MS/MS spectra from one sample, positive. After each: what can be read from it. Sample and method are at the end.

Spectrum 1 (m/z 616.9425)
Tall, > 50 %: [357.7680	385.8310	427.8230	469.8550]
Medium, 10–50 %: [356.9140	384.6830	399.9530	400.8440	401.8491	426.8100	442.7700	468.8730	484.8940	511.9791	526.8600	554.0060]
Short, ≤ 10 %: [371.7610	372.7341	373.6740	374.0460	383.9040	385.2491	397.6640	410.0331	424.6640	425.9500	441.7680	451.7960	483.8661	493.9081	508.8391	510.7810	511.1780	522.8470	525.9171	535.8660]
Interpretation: Reads as inorganic or metal-containing ion. Retention time: 3129 s.

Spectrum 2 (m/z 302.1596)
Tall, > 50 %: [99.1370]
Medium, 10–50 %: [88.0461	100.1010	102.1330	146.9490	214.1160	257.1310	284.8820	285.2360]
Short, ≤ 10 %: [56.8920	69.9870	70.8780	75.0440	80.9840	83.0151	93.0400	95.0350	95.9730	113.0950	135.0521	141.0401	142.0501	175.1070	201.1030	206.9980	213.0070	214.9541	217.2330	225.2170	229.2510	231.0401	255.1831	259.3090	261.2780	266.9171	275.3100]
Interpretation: Composition C14H24NO6+; not identified further. A better scan would help confirm this. Much of the strong signal is not assigned to this ion. Retention time: 3130 s.

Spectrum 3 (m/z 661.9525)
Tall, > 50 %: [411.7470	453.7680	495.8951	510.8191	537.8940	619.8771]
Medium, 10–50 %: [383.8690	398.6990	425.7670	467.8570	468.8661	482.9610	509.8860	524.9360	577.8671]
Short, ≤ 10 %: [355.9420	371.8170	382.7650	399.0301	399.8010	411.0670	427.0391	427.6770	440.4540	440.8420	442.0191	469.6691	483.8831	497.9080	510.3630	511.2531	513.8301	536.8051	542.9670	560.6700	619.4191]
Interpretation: Reads as inorganic or metal-containing ion. Retention time: 3130 s.

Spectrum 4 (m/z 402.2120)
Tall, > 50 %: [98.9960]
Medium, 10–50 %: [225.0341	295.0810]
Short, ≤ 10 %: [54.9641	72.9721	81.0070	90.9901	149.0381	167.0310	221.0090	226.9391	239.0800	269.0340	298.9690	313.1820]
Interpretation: Reads as siloxane background ion. A better scan would help confirm this. Retention time: 3130 s.

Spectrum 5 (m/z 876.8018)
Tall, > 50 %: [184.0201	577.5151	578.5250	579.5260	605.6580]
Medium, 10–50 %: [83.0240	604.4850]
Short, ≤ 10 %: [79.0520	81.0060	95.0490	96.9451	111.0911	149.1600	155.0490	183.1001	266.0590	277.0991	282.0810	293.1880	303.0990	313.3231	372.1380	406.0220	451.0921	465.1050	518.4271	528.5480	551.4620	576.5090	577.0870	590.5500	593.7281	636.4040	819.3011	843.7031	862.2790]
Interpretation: Composition C55H106NO6+; not identified further. Retention time: 3131 s.

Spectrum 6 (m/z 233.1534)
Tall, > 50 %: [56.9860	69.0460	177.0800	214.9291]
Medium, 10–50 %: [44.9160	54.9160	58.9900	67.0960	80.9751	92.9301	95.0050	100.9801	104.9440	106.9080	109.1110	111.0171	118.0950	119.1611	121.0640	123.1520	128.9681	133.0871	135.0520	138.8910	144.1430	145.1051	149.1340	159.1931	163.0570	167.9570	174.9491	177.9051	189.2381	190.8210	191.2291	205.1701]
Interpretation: Formula: undetermined. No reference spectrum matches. Retention time: 3131 s.

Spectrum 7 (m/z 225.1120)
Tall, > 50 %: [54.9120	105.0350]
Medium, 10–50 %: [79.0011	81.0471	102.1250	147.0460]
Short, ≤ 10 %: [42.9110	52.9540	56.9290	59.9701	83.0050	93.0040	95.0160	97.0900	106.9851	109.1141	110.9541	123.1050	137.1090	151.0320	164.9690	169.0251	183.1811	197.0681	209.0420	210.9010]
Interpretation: Composition C12H17O4+; not identified further. A better scan would help confirm this. Retention time: 3131 s.

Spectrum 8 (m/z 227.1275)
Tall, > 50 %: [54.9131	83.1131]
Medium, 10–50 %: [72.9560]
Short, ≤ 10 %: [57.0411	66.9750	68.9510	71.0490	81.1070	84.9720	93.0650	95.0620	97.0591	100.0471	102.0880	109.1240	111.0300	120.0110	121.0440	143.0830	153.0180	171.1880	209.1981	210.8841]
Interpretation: Best ion formula, uncertain: C12H19O4+. A better scan would help confirm this. Much of the strong signal is not assigned to this ion. Retention time: 3131 s.

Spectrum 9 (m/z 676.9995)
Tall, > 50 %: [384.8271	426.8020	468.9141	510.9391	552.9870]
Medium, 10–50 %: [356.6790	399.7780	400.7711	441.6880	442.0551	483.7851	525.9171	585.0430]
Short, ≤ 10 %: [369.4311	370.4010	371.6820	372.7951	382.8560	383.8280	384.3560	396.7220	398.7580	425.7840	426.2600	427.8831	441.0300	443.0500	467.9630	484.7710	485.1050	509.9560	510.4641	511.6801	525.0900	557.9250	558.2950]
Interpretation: Reads as inorganic or metal-containing ion. Retention time: 3131 s.

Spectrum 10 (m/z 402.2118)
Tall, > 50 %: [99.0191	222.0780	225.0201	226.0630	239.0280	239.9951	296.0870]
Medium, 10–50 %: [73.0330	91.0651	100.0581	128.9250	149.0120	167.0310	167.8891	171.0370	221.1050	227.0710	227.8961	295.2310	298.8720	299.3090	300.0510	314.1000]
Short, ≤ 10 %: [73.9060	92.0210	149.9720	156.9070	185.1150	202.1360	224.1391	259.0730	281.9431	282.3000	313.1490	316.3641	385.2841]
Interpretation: Reads as siloxane background ion. A better scan would help confirm this. Retention time: 3131 s.

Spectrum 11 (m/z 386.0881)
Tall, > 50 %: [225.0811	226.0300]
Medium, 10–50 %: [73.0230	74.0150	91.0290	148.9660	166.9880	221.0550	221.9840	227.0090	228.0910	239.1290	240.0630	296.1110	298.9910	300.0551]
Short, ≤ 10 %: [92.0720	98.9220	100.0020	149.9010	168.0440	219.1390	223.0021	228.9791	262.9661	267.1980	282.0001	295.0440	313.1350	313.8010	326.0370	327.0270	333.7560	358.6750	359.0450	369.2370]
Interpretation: Candidate ion formulas, none certain: C16H16F3N3O3P+ (score 0.12, explains 67%). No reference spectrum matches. Retention time: 3132 s.

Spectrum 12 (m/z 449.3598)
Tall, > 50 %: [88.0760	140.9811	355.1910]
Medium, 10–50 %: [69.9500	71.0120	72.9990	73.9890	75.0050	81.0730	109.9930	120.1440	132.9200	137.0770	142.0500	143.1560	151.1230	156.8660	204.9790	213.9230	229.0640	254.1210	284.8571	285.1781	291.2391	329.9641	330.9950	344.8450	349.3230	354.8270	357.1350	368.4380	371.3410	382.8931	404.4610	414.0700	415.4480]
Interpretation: Composition C26H50NaO4+; not identified further. Another ion of the same compound would help confirm this. Much of the strong signal is not assigned to this ion. Retention time: 3132 s.

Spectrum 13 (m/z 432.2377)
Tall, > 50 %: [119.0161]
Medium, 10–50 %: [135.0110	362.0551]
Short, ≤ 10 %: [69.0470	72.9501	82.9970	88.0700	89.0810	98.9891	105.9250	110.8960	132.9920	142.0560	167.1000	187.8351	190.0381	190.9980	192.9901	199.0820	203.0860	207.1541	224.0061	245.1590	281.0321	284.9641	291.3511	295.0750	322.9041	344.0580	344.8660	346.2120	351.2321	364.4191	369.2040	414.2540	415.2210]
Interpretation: Best ion formula, uncertain: C24H34NO6+. A better scan would help confirm this. Much of the strong signal is not assigned to this ion. Retention time: 3132 s.

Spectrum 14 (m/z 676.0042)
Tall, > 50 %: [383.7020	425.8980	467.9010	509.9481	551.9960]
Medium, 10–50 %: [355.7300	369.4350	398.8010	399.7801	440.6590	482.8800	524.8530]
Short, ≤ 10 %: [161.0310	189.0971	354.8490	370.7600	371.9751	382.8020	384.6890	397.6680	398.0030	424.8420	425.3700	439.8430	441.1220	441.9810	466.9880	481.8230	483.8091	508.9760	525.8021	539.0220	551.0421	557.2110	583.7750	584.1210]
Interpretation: Reads as inorganic or metal-containing ion. Retention time: 3132 s.

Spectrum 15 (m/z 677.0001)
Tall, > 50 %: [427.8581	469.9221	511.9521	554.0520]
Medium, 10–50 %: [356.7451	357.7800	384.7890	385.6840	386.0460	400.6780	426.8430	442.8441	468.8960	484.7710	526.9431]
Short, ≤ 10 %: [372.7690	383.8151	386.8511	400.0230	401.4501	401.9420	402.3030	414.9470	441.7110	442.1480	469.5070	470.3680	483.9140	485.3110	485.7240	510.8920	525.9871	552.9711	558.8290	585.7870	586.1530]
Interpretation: Reads as inorganic or metal-containing ion. Retention time: 3132 s.

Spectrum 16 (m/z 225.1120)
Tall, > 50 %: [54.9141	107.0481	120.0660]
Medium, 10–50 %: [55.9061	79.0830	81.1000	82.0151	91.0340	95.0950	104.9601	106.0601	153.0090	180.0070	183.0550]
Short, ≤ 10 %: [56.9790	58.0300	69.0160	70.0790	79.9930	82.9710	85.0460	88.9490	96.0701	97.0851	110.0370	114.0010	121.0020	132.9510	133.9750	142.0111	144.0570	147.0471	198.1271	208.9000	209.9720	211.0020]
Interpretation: Composition C12H17O4+; not identified further. A better scan would help confirm this. Much of the strong signal is not assigned to this ion. Retention time: 3133 s.

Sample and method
Organism or sample type: Homo sapiens
Mass spectrometer: Orbitrap Eclipse
Method: MS/MS in quadrupole linear ion trap
Material: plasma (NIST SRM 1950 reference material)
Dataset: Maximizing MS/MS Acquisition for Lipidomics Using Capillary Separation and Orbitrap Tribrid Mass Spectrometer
Tags: lipidomics, nanoLC, tribrid instrument
